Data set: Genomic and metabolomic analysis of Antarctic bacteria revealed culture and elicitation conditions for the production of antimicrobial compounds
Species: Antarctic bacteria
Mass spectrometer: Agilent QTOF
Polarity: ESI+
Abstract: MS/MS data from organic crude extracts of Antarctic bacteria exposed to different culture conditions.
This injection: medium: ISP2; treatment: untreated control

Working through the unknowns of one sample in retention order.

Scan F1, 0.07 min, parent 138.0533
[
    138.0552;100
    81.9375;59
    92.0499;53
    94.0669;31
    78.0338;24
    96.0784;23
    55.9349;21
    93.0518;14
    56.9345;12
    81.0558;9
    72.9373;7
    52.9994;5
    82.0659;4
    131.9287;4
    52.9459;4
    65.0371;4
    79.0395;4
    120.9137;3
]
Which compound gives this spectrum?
Tentative composition C7H8NO2+.

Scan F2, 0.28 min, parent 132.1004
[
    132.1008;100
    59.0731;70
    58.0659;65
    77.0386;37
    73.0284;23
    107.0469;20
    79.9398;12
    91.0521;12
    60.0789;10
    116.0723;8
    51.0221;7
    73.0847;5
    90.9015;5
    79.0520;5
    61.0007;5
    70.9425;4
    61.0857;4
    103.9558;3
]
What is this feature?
Ion formula C6H14NO2+; adduct and structure open. A better scan would help confirm this. (p = 0.97).
Possible structures (probability): 17% (2-hydroxy-3-oxopropyl)-trimethylazanium, C[N+](C)(C)CC(O)C=O as [M]+; 13% Beta-alanine betaine, C[N+](C)(C)CCC(=O)[O-] as [M+H]+; 70% other
Annotated peaks: 51.0221 C4H3+ (loss of C2H11NO2); 58.0659 C3H8N+ (loss of C3H6O2); 73.0284 C3H5O2+ (loss of C3H9N); 132.1008 C6H14NO2+ (precursor)

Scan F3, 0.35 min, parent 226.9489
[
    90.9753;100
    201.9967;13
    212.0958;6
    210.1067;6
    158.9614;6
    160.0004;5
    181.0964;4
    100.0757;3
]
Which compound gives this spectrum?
Probably not a sample metabolite as such: salt cluster ion, C3HO4F3Na3+. A better scan would help confirm this. (p = 0.95)

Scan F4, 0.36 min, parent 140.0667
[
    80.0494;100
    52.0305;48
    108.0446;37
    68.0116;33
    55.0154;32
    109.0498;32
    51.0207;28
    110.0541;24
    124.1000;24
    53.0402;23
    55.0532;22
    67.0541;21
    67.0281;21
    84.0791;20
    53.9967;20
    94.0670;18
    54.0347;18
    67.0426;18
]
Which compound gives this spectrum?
Tentative composition C5H11NNaO2+. Another ion of the same compound would help confirm this. (p = 0.66).
Annotated peaks: 54.0347 C3H4N+ (loss of C2H7NaO2); 55.0154 CH4NaO+ (loss of C4H7NO); 55.0532 C4H7+ (loss of CH4NNaO2); 67.0541 C5H7+ (loss of H4NNaO2); 80.0494 C5H6N+ (loss of H5NaO2)

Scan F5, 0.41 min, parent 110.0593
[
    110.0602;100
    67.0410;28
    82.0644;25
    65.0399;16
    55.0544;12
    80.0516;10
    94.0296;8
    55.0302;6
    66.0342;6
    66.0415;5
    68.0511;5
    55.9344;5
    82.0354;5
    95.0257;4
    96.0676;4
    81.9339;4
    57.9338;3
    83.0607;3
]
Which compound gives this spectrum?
C6H8NO+; most likely C6H7NO as [M+H]+. No structure assigned. Likely class: Pyridines and derivatives. A better scan would help confirm this. (p = 0.93).
Possible structures for C6H7NO [M+H]+ (probability): 32% 6-Methyl-3-hydroxypyridine, Cc1ccc(O)cn1; 5% 3-Hydroxy-2-methylpyridine, Cc1ncccc1O; 63% other
Annotated peaks: 55.0544 C4H7+ (loss of C2HNO); 65.0399 C5H5+ (loss of CH3NO); 66.0342 C4H4N+ (loss of C2H4O); 82.0644 C5H8N+ (loss of CO); 94.0296 C5H4NO+ (loss of CH4); 110.0602 C6H8NO+ (precursor)

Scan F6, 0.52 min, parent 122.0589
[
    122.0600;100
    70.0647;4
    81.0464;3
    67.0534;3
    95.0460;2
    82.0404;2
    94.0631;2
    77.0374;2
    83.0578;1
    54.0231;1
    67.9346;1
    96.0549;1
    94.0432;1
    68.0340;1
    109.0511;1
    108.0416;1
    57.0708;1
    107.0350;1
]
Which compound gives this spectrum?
C7H8NO+; most likely C7H7NO as [M+H]+. No structure assigned.

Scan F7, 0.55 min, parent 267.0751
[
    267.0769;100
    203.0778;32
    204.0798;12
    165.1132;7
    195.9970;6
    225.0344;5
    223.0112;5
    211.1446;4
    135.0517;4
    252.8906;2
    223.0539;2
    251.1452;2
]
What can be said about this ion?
Tentative composition C10H16N2NaO3S+. A better scan would help confirm this. (p = 0.68).
Possible structures for C10H16N2O3S [M+Na]+ (probability): 26% Cyclo(L-Pro-OMet), C[S+]([O-])CCC1NC(=O)C2CCCN2C1=O; 74% other
Annotated peaks: 135.0517 C5H8N2NaO+; 203.0778 C9H12N2NaO2+ (loss of CH4OS); 267.0769 C10H16N2NaO3S+ (precursor)

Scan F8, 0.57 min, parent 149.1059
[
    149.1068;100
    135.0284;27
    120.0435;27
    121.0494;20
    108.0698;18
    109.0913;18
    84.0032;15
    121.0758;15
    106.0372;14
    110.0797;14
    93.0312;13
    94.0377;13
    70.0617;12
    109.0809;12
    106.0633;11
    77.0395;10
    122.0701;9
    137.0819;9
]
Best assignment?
Tentative composition C9H13N2+. A better scan would help confirm this. Some main peaks are unassigned, so the spectrum may be mixed.

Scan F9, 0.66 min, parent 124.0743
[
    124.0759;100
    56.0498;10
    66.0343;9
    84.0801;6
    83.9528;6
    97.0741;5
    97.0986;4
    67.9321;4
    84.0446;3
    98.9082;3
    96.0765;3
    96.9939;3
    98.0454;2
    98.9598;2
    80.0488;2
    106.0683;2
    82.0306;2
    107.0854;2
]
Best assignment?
Tentative composition C7H10NO+.

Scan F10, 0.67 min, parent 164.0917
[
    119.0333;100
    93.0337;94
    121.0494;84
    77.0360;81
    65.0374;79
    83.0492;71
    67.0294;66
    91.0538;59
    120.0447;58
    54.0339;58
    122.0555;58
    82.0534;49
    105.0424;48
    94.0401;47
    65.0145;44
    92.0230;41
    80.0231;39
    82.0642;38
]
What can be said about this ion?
[M+H]+ of C7H9N5; best candidate, uncertain: 6-dimethylaminopurine, CN(C)c1ncnc2nc[nH]c12.

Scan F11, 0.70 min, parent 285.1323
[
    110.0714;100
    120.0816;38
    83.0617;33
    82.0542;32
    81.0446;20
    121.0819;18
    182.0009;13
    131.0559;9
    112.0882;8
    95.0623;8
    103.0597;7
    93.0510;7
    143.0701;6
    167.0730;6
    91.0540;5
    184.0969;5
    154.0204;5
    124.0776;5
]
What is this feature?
Tentative composition C15H17N4O2+. Likely class: Carboxylic acids and derivatives. (p = 0.58).
Possible structures for C15H16N4O2 [M+H]+ (probability): 43% CYCLO(-HIS-PHE), O=C1NC(Cc2cnc[nH]2)C(=O)NC1Cc1ccccc1; 57% other
Annotated peaks: 81.0446 C4H5N2+; 83.0617 C4H7N2+; 91.0540 C7H7+; 110.0714 C5H8N3+; 120.0816 C8H10N+

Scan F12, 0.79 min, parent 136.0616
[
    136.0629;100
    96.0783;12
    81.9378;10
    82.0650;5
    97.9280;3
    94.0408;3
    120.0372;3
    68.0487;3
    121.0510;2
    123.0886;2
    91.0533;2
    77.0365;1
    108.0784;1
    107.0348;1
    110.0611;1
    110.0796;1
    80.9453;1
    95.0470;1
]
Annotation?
Low-mass fragments fit 82.0650 C5H8N+. No formula scored well. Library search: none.

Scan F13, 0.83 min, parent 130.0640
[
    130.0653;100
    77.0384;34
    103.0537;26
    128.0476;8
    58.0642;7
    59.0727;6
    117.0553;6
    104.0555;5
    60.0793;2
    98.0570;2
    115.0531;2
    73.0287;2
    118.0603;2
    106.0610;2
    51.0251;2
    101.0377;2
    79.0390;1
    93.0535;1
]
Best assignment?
C9H8N+; most likely C9H7N as [M+H]+. No structure assigned. (p = 0.85).
Possible structures (probability): 31% Isoquinoline, c1ccc2cnccc2c1 as [M+H]+; 8% Quinoline, c1ccc2ncccc2c1 as [M+H]+; 7% Indole-3-carbinol, OCc1c[nH]c2ccccc12 as [M+H-H2O]+; 54% other
Annotated peaks: 77.0384 C6H5+ (loss of C3H3N); 101.0377 C8H5+ (loss of CH3N); 103.0537 C8H7+ (loss of HCN); 130.0653 C9H8N+ (precursor)

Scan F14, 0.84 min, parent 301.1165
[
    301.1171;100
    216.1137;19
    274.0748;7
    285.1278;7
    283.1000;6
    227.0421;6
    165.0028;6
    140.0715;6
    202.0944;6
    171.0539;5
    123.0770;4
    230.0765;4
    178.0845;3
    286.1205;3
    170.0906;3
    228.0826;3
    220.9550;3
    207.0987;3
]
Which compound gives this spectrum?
Tentative composition C16H17N2O4+. A better scan would help confirm this.

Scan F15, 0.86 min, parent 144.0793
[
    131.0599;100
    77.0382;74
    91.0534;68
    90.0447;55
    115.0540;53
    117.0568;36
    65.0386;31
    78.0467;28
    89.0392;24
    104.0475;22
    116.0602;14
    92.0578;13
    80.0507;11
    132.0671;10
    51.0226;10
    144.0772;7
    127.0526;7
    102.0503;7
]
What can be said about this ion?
Tentative composition C10H10N+. A better scan would help confirm this. (p = 0.89).
Annotated peaks: 51.0226 C4H3+ (loss of C6H7N); 65.0386 C5H5+ (loss of C5H5N); 77.0382 C6H5+ (loss of C4H5N); 80.0507 C5H6N+ (loss of C5H4); 89.0392 C7H5+ (loss of C3H5N); 91.0534 C7H7+ (loss of C3H3N); 104.0475 C7H6N+ (loss of C3H4); 115.0540 C9H7+ (loss of CH3N); 127.0526 C10H7+ (loss of NH3)

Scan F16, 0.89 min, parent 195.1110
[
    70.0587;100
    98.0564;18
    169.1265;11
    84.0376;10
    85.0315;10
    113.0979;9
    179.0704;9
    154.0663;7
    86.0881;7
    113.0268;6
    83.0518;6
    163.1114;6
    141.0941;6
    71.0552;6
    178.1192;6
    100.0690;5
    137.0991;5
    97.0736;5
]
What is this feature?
Tentative composition C10H15N2O2+. A better scan would help confirm this. Some main peaks are unassigned, so the spectrum may be mixed.

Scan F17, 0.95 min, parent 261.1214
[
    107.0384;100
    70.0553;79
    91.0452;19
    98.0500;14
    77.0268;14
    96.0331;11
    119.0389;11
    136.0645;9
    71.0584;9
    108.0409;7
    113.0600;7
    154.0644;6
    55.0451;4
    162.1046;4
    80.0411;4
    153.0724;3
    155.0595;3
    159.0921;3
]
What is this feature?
Ion formula C14H17N2O3+; adduct and structure open. A better scan would help confirm this. Some main peaks are unassigned, so the spectrum may be mixed.

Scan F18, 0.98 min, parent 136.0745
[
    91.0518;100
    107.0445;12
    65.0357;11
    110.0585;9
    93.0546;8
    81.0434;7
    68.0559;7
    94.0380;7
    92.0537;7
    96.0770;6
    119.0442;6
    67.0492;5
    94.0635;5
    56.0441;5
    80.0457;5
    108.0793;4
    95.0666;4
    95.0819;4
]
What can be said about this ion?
Ion formula C8H10NO+; adduct and structure open. Some main peaks are unassigned, so the spectrum may be mixed.

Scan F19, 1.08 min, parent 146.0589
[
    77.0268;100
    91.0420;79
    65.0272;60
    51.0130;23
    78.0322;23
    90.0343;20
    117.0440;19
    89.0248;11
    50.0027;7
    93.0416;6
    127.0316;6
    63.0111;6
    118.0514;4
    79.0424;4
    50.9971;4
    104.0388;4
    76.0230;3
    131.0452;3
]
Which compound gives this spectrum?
Tentative composition C9H8NO+. A better scan would help confirm this. (p = 0.79).
Annotated peaks: 50.0027 C3N+ (loss of C6H8O); 90.0343 C6H4N+ (loss of C3H4O)

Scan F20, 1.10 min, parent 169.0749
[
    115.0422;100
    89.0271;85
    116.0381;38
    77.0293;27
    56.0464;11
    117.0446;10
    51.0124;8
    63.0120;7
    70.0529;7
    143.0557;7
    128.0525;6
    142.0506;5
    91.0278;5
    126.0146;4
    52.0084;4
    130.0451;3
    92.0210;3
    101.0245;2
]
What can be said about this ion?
C11H9N2+; most likely C11H8N2 as [M+H]+. No structure assigned. A better scan would help confirm this. (p = 0.91).
Possible structures for C11H8N2 [M+H]+ (probability): 35% Norharman, c1ccc2c(c1)[nH]c1cnccc12; 4% 5-Carboline, c1ccc2c(c1)[nH]c1ccncc12; 4% Carboline, c1ccc2c(c1)[nH]c1ncccc12; 3% N#CC1C2=CC=NC2=CC2=CCC21; 54% other
Annotated peaks: 91.0278 C5H3N2+ (loss of C6H6)

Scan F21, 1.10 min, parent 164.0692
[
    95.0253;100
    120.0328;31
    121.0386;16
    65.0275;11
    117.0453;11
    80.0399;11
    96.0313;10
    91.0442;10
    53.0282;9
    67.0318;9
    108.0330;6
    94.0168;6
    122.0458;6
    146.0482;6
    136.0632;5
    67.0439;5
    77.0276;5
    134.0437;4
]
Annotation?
Tentative composition C9H10NO2+. A better scan would help confirm this. Some main peaks are unassigned, so the spectrum may be mixed.

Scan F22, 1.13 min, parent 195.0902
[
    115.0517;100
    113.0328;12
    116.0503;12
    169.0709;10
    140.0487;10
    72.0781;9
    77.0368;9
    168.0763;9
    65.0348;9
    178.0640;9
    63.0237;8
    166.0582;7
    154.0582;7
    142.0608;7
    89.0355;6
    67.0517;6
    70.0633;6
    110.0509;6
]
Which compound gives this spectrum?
Tentative composition C13H11N2+. A better scan would help confirm this. Some main peaks are unassigned, so the spectrum may be mixed.

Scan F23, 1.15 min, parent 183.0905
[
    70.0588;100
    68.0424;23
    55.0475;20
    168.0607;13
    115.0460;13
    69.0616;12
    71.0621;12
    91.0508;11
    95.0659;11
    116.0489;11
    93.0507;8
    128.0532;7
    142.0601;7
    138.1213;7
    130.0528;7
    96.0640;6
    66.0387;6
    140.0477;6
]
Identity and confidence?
Ion formula C12H11N2+; adduct and structure open. A better scan would help confirm this. Some main peaks are unassigned, so the spectrum may be mixed.

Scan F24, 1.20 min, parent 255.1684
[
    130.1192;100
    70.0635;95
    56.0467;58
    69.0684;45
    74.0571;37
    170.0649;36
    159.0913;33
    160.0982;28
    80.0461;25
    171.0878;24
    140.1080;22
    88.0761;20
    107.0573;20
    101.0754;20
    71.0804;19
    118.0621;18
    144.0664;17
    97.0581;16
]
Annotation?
Ion formula C13H23N2O3+; adduct and structure open. A better scan would help confirm this.

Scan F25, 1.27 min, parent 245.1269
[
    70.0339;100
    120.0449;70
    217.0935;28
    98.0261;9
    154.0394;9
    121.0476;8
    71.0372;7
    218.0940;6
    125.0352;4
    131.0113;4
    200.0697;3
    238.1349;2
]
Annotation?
Tentative composition C14H17N2O2+. A better scan would help confirm this.
